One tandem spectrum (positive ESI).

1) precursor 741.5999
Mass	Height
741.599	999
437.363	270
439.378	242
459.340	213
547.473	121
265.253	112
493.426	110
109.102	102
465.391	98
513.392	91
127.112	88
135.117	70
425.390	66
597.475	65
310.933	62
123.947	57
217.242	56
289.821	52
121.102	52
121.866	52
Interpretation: Low-mass fragments fit 135.117 C10H15+, 127.112 C8H15O+, 121.102 C9H13+. RT 10.9 min.

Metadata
Listed for the study as a whole: Homo sapiens, Felis catus
MS platform: qExactive
Preparation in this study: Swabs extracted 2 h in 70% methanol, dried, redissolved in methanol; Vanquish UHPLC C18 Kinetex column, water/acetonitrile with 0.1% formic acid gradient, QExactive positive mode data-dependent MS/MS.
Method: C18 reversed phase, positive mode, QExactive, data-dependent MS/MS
Extract: 70% methanol swab extract
Study: Fermentation Festival Samples GNPS
